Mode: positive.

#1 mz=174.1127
large [>50%]	90.019 [C2H4NO3+]; 85.102 [C6H13+]
small [<15%]	174.112 [precursor]; 133.101; 131.085; 119.086; 105.070; 95.086 [C7H11+]; 86.105
Assignment: C8H16NO3+; most likely C8H15NO3 as [M+H]+. No structure assigned. Class: Carboxylic acids and derivatives. Estimated probability 0.84. Eluted at 2.6 min.

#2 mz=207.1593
large [>50%]	89.060 [C4H9O2+]
medium [15-50%]	191.070; 177.055; 149.060; 145.028
small [<15%]	181.086; 163.075; 153.055; 151.096 [C6H15O4+]; 149.096; 133.101; 133.086 [C6H13O3+]; 131.049; 121.065; 103.055; 101.096 [C6H13O+]; 93.070 [C7H9+]; 91.055 [C7H7+]; 90.063; 83.086 [C6H11+]
Assignment: Tentatively Triethylene glycol monobutyl ether, CCCCOCCOCCOCCO or a related isomer (C10H22O4, [M+H]+). Estimated probability 0.56. Eluted at 2.8 min.
Candidates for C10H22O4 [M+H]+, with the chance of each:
- 26% Triethylene glycol monobutyl ether, CCCCOCCOCCOCCO
- 74% not listed

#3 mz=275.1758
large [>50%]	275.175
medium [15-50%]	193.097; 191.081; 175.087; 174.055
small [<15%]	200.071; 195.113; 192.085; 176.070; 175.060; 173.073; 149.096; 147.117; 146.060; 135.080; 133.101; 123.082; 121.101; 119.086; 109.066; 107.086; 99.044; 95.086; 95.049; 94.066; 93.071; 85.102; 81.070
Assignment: Ranked ion formulas (unconfirmed): C16H23N2O2+ 0.24. Low-mass fragments fit 149.096 C10H13O+, 147.117 C11H15+, 135.080 C9H11O+, 133.101 C10H13+, 119.086 C9H11+, 107.086 C8H11+, 99.044 C5H7O2+, 95.086 C7H11+, 95.049 C6H7O+, 94.066 C6H8N+, 93.071 C7H9+, 85.102 C6H13+, 81.070 C6H9+. Eluted at 2.8 min.

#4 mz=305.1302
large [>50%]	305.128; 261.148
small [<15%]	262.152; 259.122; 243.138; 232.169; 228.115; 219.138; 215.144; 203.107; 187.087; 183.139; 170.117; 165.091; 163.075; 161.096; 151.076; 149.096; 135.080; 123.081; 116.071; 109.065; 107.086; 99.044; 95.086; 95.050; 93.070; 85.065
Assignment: Low-mass fragments fit 107.086 C8H11+, 99.044 C5H7O2+, 95.050 C6H7O+, 93.070 C7H9+. Eluted at 2.9 min.

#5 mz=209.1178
large [>50%]	124.039; 99.044 [C5H7O2+]
medium [15-50%]	209.116 [precursor]; 191.107 [C12H15O2+]; 163.112 [C11H15O+]; 153.091 [C9H13O2+]; 151.112 [C10H15O+]; 151.075 [C9H11O2+]; 149.096 [C10H13O+]; 149.060 [C9H9O2+]; 145.101 [C11H13+]; 133.101 [C10H13+]; 125.043; 123.080 [C8H11O+]; 121.101; 121.065 [C8H9O+]; 119.086 [C9H11+]; 109.065 [C7H9O+]; 107.086 [C8H11+]; 107.050 [C7H7O+]; 96.045; 95.086 [C7H11+]; 95.050 [C6H7O+]; 93.070 [C7H9+]; 81.070 [C6H9+]; 81.034 [C5H5O+]
small [<15%]	135.117 [C10H15+]; 135.080 [C9H11O+]
Assignment: Ion formula C12H17O3+; adduct and structure open. Estimated probability 1.00. Eluted at 2.9 min.

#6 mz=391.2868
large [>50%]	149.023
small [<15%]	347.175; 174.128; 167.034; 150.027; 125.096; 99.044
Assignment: Low-mass fragments fit 174.128 C12H16N+, 125.096 C8H13O+, 99.044 C5H7O2+. Eluted at 2.9 min.

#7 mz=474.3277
large [>50%]	133.086 [C6H13O3+]; 89.060 [C4H9O2+]
medium [15-50%]	415.254 [C18H39O10+]; 177.112 [C8H17O4+]
small [<15%]	457.299 [C21H45O10+]; 416.257; 221.138 [C10H21O5+]; 134.089; 90.063; 87.045 [C4H7O2+]
Assignment: C21H48NO10+; most likely C21H44O10 as [M+NH4]+. No structure assigned. A better scan would help confirm this. Estimated probability 0.83. Eluted at 2.9 min.
Candidates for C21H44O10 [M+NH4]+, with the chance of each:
- 36% CCCOCCOCCOCCOCCOCCOCCOCCOCCOCCO
- 11% CC(C)OCCOCCOCCOCCOCCOCCOCCOCCOCCO
- 4% CC(C)C(O)COCCOCCOCCOCCOCCOCCOCCOCCO
- 49% not listed

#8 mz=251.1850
large [>50%]	207.101; 89.060 [C4H9O2+]
medium [15-50%]	133.086 [C6H13O3+]
small [<15%]	251.185 [precursor]; 208.105; 195.123 [C8H19O5+]; 177.112 [C8H17O4+]; 145.122 [C8H17O2+]; 107.071 [C4H11O3+]; 105.034; 101.096 [C6H13O+]; 90.063; 83.086 [C6H11+]
Assignment: Tentatively Tetraethyleneglycol monobutyl ether, CCCCOCCOCCOCCOCCO or a related isomer (C12H26O5, [M+H]+). Estimated probability 0.50. Eluted at 2.9 min.
Candidates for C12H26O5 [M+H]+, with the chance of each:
- 32% Tetraethyleneglycol monobutyl ether, CCCCOCCOCCOCCOCCO
- 68% not listed

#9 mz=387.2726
large [>50%]	205.131 [C10H18N2NaO+]
small [<15%]	206.135; 181.049; 178.120 [C9H17NNaO+]
Assignment: Ion formula C20H36N4NaO2+; adduct and structure open. A better scan would help confirm this. Estimated probability 0.92. Eluted at 3.0 min.

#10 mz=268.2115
large [>50%]	251.185 [C12H27O5+]; 89.060 [C4H9O2+]
medium [15-50%]	195.123 [C8H19O5+]; 168.065; 145.122 [C8H17O2+]; 133.086 [C6H13O3+]; 101.096 [C6H13O+]
small [<15%]	253.143; 252.188; 233.154; 186.103; 182.117; 177.112; 145.102 [C11H13+]; 123.044; 107.086 [C8H11+]; 107.070 [C4H11O3+]; 99.044 [C5H7O2+]; 98.024; 95.086 [C7H11+]; 90.063; 88.076; 83.086 [C6H11+]
Assignment: Tentatively Tetraethyleneglycol monobutyl ether, CCCCOCCOCCOCCOCCO (C12H26O5, [M+NH4]+). Estimated probability 0.64. Eluted at 3.0 min.
Candidates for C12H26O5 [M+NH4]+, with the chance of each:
- 64% Tetraethyleneglycol monobutyl ether, CCCCOCCOCCOCCOCCO
- 36% not listed

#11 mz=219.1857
large [>50%]	219.186 [precursor]; 135.092 [C8H11N2+]
medium [15-50%]	118.065 [C8H8N+]; 113.024
small [<15%]	203.106; 201.090; 189.091; 188.070; 175.112; 163.112; 163.028; 161.096; 160.075; 159.117 [C12H15+]; 145.101 [C11H13+]; 136.095; 133.101 [C10H13+]; 131.086 [C10H11+]; 123.080; 121.065; 119.086 [C9H11+]; 107.086 [C8H11+]; 105.070 [C8H9+]; 105.034; 95.050; 94.066 [C6H8N+]; 93.070 [C7H9+]; 85.102 [C6H13+]
Assignment: C14H23N2+; most likely C14H22N2 as [M+H]+. No structure assigned. A better scan would help confirm this. Estimated probability 0.91. Eluted at 3.0 min.

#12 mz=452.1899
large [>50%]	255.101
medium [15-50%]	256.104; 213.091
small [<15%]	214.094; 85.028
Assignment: No confident match or formula. Eluted at 3.0 min.

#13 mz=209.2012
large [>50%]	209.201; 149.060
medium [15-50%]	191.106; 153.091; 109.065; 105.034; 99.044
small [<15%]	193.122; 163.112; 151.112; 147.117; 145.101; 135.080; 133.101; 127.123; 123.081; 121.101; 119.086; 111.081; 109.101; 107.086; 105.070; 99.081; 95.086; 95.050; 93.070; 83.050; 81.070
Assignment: Tentative composition C13H25N2+. This spectrum alone may not be enough to confirm it. Some main peaks are unassigned, so the spectrum may be mixed. Eluted at 3.1 min.

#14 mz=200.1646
large [>50%]	200.164 [precursor]; 113.096 [C7H13O+]
medium [15-50%]	141.091 [C8H13O2+]; 109.101 [C8H13+]; 95.086 [C7H11+]; 81.070 [C6H9+]
small [<15%]	173.117; 172.076; 167.106; 155.107 [C9H15O2+]; 142.159; 137.096 [C9H13O+]; 137.060; 128.952; 123.081 [C8H11O+]; 121.103; 119.086 [C9H11+]; 114.101; 111.081 [C7H11O+]; 107.086 [C8H11+]; 105.071; 99.081 [C6H11O+]; 99.044 [C5H7O2+]; 97.066; 95.050 [C6H7O+]; 93.070 [C7H9+]; 85.029 [C4H5O2+]; 83.086 [C6H11+]
Assignment: C11H22NO2+; most likely C11H18O2 as [M+NH4]+. No structure assigned. Estimated probability 0.82. Eluted at 3.1 min.

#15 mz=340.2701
large [>50%]	295.211 [C14H31O6+]; 146.073; 137.060 [C8H9O2+]; 89.060 [C4H9O2+]
medium [15-50%]	340.270 [precursor]; 252.113; 195.095; 187.075; 175.076; 165.093; 161.060; 145.124; 145.102 [C11H13+]; 135.082; 133.086 [C6H13O3+]; 125.098; 123.081 [C8H11O+]; 119.086 [C9H11+]; 119.061; 111.081 [C7H11O+]; 109.065 [C7H9O+]; 107.086 [C8H11+]; 99.044 [C5H7O2+]; 97.065 [C6H9O+]; 95.086 [C7H11+]; 95.050 [C6H7O+]; 93.071; 81.071
Assignment: Tentative composition C16H38NO6+. This spectrum alone may not be enough to confirm it. Estimated probability 0.66. Eluted at 3.1 min.

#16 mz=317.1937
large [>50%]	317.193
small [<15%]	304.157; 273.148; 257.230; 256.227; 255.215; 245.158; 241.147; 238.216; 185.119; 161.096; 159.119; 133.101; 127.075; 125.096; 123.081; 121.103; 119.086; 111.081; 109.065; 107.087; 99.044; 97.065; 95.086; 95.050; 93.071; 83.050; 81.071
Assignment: Tentative composition C14H30NaO6+. Another ion of the same compound would help confirm this. Eluted at 3.1 min.

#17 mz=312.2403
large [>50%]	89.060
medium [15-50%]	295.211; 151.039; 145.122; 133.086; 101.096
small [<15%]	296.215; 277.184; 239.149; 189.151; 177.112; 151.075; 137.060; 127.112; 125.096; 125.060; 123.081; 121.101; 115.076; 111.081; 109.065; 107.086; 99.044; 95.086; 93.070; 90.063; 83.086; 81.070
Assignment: Low-mass fragments fit 111.081 C7H11O+, 107.086 C8H11+, 101.096 C6H13O+, 99.044 C5H7O2+, 95.086 C7H11+, 93.070 C7H9+, 89.060 C4H9O2+, 83.086 C6H11+, 81.070 C6H9+. Eluted at 3.1 min.

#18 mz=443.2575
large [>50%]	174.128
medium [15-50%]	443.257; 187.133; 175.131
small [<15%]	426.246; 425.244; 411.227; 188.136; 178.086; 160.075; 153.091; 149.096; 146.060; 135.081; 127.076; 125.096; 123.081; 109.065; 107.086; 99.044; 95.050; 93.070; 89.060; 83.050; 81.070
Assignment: Ranked ion formulas (unconfirmed): C22H39N2O5S+ 0.33. Low-mass fragments fit 174.128 C12H16N+, 135.081 C9H11O+, 125.096 C8H13O+, 109.065 C7H9O+, 107.086 C8H11+, 99.044 C5H7O2+. Eluted at 3.1 min.

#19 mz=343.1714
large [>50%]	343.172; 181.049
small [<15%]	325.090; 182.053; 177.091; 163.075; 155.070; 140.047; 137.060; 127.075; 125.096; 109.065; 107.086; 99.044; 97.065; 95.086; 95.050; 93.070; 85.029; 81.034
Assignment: Low-mass fragments fit 125.096 C8H13O+, 99.044 C5H7O2+. Eluted at 3.1 min.

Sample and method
Source given for the study: Bike
Acquired on: Q Exactive
Preparation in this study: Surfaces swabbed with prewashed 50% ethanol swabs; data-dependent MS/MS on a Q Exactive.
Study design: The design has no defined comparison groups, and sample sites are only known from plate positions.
Material: swab of bike, helmet or lock surface
Extract: 50% ethanol swab
Setting: bike and helmet surfaces
Title: Wide MS Course Human Habitat Group 1
